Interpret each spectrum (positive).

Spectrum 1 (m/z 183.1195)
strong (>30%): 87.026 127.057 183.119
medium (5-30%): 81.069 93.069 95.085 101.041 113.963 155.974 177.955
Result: Mass differences fit C4H8 to 127.057. Tentative composition C11H19S+. This scan alone may not settle the call. RT 2.5 min.

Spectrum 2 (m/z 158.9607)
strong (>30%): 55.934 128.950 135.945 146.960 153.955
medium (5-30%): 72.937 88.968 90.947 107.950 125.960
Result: Likely inorganic or metal-containing ion. RT 2.5 min.

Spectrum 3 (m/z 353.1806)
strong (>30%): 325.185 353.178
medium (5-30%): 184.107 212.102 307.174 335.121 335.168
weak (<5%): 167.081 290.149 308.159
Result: Mass differences fit CO to 325.185, CH2O2 to 307.174. Fragments with one fitting formula: 167.081 C8H11N2O2+. Tentative formulas, best first: C16H25N4O5+ 0.69; C15H29O9+ 0.31. If right, neutral C16H24N4O5, [M+H]+. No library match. RT 2.5 min.

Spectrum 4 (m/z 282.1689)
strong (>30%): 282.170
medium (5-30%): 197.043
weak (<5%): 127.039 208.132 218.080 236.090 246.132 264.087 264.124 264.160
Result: C15H24NO4+; most likely C15H23NO4 as [M+H]+. No structure assigned. RT 2.5 min.

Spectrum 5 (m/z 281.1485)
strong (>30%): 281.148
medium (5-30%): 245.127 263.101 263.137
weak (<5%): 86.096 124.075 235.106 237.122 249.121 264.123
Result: Mass differences fit NH3 to 264.123, H2O to 263.137, CH4O to 249.121, 2 H2O to 245.127. The ion is C14H21N2O4+. This scan alone may not settle the call. RT 2.5 min.

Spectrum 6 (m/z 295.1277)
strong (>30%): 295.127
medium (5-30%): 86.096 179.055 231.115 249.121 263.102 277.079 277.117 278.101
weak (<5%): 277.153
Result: Mass differences fit NH3 to 278.101, H2O to 277.117, CH4O to 263.102, CH2O2 to 249.121. Tentative composition C14H19N2O5+. RT 2.5 min.

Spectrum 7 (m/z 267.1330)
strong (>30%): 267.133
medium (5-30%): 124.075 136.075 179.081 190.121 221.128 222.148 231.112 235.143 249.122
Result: Mass differences fit H2O to 249.122, 2 H2O to 231.112, CH2O2 to 221.128. The ion is C13H19N2O4+. RT 2.5 min.

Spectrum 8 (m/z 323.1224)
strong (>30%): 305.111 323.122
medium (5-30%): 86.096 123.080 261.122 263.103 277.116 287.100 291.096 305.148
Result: Mass differences fit H2O to 305.111, CH4O to 291.096, CH2O2 to 277.116. Tentative composition C15H19N2O6+. RT 2.5 min.

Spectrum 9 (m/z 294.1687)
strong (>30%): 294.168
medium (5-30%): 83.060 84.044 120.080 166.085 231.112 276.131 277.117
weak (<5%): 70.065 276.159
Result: Tentative composition C16H24NO4+. RT 2.6 min.

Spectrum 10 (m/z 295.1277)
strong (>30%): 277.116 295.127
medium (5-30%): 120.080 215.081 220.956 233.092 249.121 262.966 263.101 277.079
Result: Mass differences fit H2O to 277.116, CH4O to 263.101, CH2O2 to 249.121. C14H19N2O5+; most likely C14H18N2O5 as [M+H]+. No structure assigned. RT 2.6 min.
Candidates for C14H18N2O5 [M+H]+, with the chance of each: NC(=O)CCC(NC(Cc1ccccc1)C(=O)O)C(=O)O: 13%; Aspartame, COC(=O)C(Cc1ccccc1)NC(=O)C(N)CC(=O)O: 7%; other: 80%

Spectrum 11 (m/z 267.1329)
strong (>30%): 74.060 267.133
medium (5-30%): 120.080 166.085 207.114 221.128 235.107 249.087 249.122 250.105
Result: Mass differences fit NH3 to 250.105, H2O to 249.122, CH4O to 235.107, CH2O2 to 221.128. [M+H]+ of C13H18N2O4; probably H-Thr-Phe-OH, CC(O)C(N)C(=O)NC(Cc1ccccc1)C(=O)O or a near isomer. Likely class: Carboxylic acids and derivatives. RT 2.6 min.
Candidates for C13H18N2O4 [M+H]+, with the chance of each: H-Thr-Phe-OH, CC(O)C(N)C(=O)NC(Cc1ccccc1)C(=O)O: 50%; other: 50%

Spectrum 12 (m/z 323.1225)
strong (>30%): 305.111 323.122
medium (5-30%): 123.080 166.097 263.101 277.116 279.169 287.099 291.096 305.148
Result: Mass differences fit CH4O to 291.096, CH2O2 to 277.116, C2H4O2 to 263.101. The ion is C15H19N2O6+. RT 2.6 min.

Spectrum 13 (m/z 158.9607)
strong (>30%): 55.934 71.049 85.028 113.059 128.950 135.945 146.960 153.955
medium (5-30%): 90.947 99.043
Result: Likely inorganic or metal-containing ion. RT 2.7 min.

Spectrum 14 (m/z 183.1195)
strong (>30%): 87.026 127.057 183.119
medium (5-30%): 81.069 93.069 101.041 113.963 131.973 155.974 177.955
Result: Mass differences fit C4H8 to 127.057. Tentative composition C11H19S+. This scan alone may not settle the call. RT 2.7 min.

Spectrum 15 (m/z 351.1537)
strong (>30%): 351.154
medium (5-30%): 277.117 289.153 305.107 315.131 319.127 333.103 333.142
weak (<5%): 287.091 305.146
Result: Mass differences fit H2O to 333.142, CH4O to 319.127. Tentative composition C17H23N2O6+. RT 2.7 min.

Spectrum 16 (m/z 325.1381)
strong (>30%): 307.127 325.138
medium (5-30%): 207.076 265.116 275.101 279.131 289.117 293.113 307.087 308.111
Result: Mass differences fit NH3 to 308.111, H2O to 307.127, CH4O to 293.113, 2 H2O to 289.117. C15H21N2O6+; most likely C15H20N2O6 as [M+H]+. No structure assigned. RT 2.7 min.

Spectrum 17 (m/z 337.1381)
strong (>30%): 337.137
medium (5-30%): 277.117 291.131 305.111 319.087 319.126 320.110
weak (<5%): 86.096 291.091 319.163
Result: Mass differences fit NH3 to 320.110, CH4O to 305.111, C2H4O2 to 277.117. Tentative composition C16H21N2O6+. RT 2.7 min.

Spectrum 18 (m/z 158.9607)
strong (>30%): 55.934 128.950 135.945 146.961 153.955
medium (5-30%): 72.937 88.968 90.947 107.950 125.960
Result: Likely inorganic or metal-containing ion. RT 2.8 min.

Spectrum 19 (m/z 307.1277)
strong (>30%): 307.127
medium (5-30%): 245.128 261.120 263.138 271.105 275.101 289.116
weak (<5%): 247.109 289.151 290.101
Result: Mass differences fit NH3 to 290.101, CH4O to 275.101, 2 H2O to 271.105, CO2 to 263.138. Tentative composition C15H19N2O5+. RT 2.8 min.

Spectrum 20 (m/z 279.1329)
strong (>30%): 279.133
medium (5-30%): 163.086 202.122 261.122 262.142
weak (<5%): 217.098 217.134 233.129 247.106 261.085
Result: Mass differences fit H2O to 261.122, CH4O to 247.106. The ion is C14H19N2O4+. RT 2.8 min.

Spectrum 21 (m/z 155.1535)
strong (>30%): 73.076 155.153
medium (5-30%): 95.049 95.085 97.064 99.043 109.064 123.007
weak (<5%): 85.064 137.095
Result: C9H19N2+; most likely C9H18N2 as [M+H]+. No structure assigned. RT 2.8 min.

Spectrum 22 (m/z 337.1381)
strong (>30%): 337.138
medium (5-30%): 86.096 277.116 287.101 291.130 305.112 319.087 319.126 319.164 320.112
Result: Mass differences fit NH3 to 320.112, H2O to 319.126, CH4O to 305.112, C2H4O2 to 277.116. The ion is C16H21N2O6+. This scan alone may not settle the call. RT 2.8 min.

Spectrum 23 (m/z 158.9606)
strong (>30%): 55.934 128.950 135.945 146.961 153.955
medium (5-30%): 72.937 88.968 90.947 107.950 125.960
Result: Likely inorganic or metal-containing ion. RT 2.8 min.

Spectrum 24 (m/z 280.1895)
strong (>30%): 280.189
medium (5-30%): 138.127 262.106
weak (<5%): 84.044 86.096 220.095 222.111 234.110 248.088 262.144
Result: Tentative composition C16H26NO3+. RT 2.9 min.

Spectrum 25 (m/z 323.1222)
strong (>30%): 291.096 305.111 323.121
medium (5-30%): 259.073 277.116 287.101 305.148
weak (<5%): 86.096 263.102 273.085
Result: Mass differences fit H2O to 305.111, CH4O to 291.096, 2 H2O to 287.101, CH2O2 to 277.116. Tentative composition C15H19N2O6+. RT 2.9 min.

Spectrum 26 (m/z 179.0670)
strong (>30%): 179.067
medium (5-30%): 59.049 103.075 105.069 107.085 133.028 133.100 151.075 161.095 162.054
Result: Tentative composition C8H12NaO3+. This scan alone may not settle the call. RT 2.9 min.

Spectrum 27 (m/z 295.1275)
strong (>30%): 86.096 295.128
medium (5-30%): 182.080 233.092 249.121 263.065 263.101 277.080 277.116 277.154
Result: Mass differences fit H2O to 277.116, CH4O to 263.101. C14H19N2O5+; most likely C14H18N2O5 as [M+H]+. No structure assigned. RT 2.9 min.

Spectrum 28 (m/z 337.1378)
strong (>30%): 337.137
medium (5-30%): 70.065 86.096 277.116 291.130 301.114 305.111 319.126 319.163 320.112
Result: Mass differences fit NH3 to 320.112, H2O to 319.126, CH4O to 305.111, C2H4O2 to 277.116. The ion is C16H21N2O6+. This scan alone may not settle the call. RT 3.0 min.

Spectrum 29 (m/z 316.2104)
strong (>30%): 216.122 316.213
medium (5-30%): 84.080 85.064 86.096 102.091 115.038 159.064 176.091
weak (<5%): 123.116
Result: Fragments with one fitting formula: 115.038 C5H7O3+, 102.091 C5H12NO+, 86.096 C5H12N+, 85.064 C5H9O+, 84.080 C5H10N+. Tentative formulas, best first: C16H30NO5+ 0.87. If right, neutral C16H29NO5, [M+H]+. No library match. RT 3.0 min.

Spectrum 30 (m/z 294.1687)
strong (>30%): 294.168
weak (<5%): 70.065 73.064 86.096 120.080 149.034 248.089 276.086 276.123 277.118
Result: Tentative composition C16H24NO4+. RT 3.0 min.

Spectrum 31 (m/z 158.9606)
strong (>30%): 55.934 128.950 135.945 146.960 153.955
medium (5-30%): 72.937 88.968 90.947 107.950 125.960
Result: Likely inorganic or metal-containing ion. RT 3.1 min.

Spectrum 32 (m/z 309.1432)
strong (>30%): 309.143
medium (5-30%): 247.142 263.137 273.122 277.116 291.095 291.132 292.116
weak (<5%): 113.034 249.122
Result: Mass differences fit NH3 to 292.116, H2O to 291.132, 2 H2O to 273.122, CH2O2 to 263.137. The ion is C15H21N2O5+. RT 3.1 min.

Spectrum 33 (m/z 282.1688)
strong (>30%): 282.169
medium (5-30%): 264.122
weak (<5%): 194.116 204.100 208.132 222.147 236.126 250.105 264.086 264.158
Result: Mass differences fit H2O to 264.158, C2H6O to 236.126, C2H4O2 to 222.147. C15H24NO4+; most likely C15H23NO4 as [M+H]+. No structure assigned. RT 3.1 min.

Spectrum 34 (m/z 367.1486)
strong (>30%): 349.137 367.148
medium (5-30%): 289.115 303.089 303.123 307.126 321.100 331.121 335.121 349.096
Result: Mass differences fit H2O to 349.137, CH4O to 335.121. C17H23N2O7+; most likely C17H22N2O7 as [M+H]+. No structure assigned. This scan alone may not settle the call. RT 3.1 min.

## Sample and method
Source given for the study: environmental samples
Study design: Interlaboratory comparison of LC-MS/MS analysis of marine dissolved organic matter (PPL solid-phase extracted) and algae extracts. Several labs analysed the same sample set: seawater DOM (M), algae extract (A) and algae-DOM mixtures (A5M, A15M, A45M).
Sample metadata: extract: PPL solid-phase extraction; method: laboratory 16; material: algae extract 5% in marine DOM
Data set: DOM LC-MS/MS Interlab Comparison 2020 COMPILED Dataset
